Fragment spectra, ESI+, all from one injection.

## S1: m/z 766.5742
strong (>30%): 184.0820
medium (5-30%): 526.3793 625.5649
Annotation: Tentative composition C44H81NO7P+. This scan alone may not settle the call. Retention time: 19.8 min.

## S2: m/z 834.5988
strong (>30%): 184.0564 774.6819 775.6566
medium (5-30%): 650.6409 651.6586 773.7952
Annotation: The ion is C48H85NO8P+. This scan alone may not settle the call. Some main peaks are unassigned, so the spectrum may be mixed. Retention time: 20.0 min.

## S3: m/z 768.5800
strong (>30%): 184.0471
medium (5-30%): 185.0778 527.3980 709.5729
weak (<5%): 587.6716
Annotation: Tentative composition C44H81NO7P+. The selected precursor is its M+2 isotope peak. Retention time: 19.8 min.

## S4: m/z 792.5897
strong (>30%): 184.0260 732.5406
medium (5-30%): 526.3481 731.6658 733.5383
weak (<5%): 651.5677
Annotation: Tentative composition C46H83NO7P+. Retention time: 19.9 min.

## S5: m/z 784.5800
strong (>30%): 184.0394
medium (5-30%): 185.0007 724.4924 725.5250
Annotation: Tentative composition C44H83NO8P+. This scan alone may not settle the call. Retention time: 18.0 min.
Peak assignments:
  184.0394 = C11H6NO2+
  185.0007 = C7H6O4P+

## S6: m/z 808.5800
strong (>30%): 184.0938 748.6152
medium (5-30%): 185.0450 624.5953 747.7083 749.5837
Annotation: Tentative composition C46H81NO8P+. The selected precursor is its M+2 isotope peak. Retention time: 17.7 min.

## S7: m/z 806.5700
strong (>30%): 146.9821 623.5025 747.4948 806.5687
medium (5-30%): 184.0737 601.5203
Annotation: Probably PC 36:3, C44H82NO8P, as [M+Na]+. Retention time: 19.7 min.
Peak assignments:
  146.9821 = C2H5NaO4P+
  601.5203 = C39H69O4+
  747.4948 = C41H73NaO8P+ (loss of C3H9N)
  806.5687 = C44H82NNaO8P+ (precursor)

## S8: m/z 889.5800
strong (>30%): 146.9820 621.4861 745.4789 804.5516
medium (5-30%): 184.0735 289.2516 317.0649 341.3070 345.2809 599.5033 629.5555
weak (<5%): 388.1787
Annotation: Tentative composition C47H86O13P+. This scan alone may not settle the call. Retention time: 17.8 min.
Peak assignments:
  184.0735 = C9H12O4+•
  289.2516 = C20H33O+
  599.5033 = C39H67O4+
  621.4861 = C34H70O7P+
  804.5516 = C43H81O11P+•

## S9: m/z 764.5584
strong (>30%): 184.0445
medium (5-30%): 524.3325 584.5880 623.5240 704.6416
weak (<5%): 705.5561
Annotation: Tentative composition C44H79NO7P+. This scan alone may not settle the call. Retention time: 18.4 min.

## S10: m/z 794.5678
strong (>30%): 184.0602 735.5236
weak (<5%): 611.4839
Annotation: Likely formula C45H80NO8P ([M+H]+, ion C45H81NO8P+). Class: Glycerophospholipids. Retention time: 18.0 min.
Peak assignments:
  184.0602 = C8H10NO4+
  611.4839 = C43H63O2+
  735.5236 = C42H74NO7P+•

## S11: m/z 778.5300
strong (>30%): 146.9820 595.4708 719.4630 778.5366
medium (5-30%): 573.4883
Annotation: Tentative composition C42H78NNaO8P+. Retention time: 17.6 min.
Peak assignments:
  146.9820 = C2H5NaO4P+
  719.4630 = C39H69NaO8P+ (loss of C3H9N)
  778.5366 = C42H78NNaO8P+ (precursor)

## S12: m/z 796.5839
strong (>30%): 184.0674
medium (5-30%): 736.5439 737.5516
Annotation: Tentative composition C45H83NO8P+. Some main peaks are unassigned, so the spectrum may be mixed. Retention time: 19.7 min.

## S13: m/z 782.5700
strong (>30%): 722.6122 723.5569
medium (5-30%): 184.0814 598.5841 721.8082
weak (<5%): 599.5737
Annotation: Tentative composition C44H81NO8P+. This scan alone may not settle the call. Some main peaks are unassigned, so the spectrum may be mixed. Retention time: 19.2 min.

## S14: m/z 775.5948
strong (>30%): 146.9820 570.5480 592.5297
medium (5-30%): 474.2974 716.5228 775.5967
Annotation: Tentative composition C42H84N2O8P+. Class: Glycerophospholipids. This scan alone may not settle the call. Retention time: 19.4 min.
Peak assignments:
  474.2974 = C24H45NO6P+
  592.5297 = C37H70NO4+
  716.5228 = C39H75NO8P+ (loss of C3H9N)
  775.5967 = C42H84N2O8P+ (precursor)

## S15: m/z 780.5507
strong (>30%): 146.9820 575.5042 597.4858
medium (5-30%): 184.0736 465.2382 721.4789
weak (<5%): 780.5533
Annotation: Likely formula C42H80NO8P ([M+Na]+, ion C42H80NNaO8P+). Class: Glycerophospholipids. Retention time: 19.3 min.
Peak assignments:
  146.9820 = C2H5NaO4P+
  465.2382 = C23H39NaO6P+
  721.4789 = C39H71NaO8P+ (loss of C3H9N)
  780.5533 = C42H80NNaO8P+ (precursor)

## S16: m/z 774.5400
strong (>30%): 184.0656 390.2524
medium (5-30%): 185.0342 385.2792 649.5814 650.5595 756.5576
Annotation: Tentative composition C45H77NO7P+. This scan alone may not settle the call. Retention time: 19.9 min.

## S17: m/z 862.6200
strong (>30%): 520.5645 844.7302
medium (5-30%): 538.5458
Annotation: Tentative composition C46H88NO13+. This scan alone may not settle the call. Some main peaks are unassigned, so the spectrum may be mixed. Retention time: 18.3 min.

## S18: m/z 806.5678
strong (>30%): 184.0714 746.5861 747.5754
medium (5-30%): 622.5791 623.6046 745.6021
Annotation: Likely formula C46H80NO8P ([M+H]+, ion C46H81NO8P+). Class: Glycerophospholipids. Retention time: 17.7 min.
Peak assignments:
  622.5791 = C39H76NO4+

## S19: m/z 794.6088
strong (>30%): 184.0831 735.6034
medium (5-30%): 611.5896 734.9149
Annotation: Tentative composition C46H85NO7P+. This scan alone may not settle the call. Retention time: 20.0 min.
Peak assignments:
  735.6034 = C45H84O5P+ (loss of CHNO2)

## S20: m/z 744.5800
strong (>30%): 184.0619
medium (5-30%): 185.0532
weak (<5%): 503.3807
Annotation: Tentative composition C42H81NO7P+. The selected precursor is its M+2 isotope peak. Retention time: 20.1 min.

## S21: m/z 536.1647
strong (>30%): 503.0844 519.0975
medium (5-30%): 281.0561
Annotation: Likely siloxane background ion. This scan alone may not settle the call. Retention time: 18.7 min.

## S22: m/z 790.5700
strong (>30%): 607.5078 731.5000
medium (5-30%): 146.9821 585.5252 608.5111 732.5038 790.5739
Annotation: Likely formula C44H82NO7P ([M+Na]+, ion C44H82NNaO7P+). Retention time: 20.0 min.
Peak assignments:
  146.9821 = C2H5NaO4P+
  585.5252 = C39H69O3+
  731.5000 = C41H73NaO7P+ (loss of C3H9N)
  790.5739 = C44H82NNaO7P+ (precursor)

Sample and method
Acquired on: LTQ Velos ETD
Run details: run type: pooled QC; method: LC-MS/MS lipidomics positive mode
Dataset: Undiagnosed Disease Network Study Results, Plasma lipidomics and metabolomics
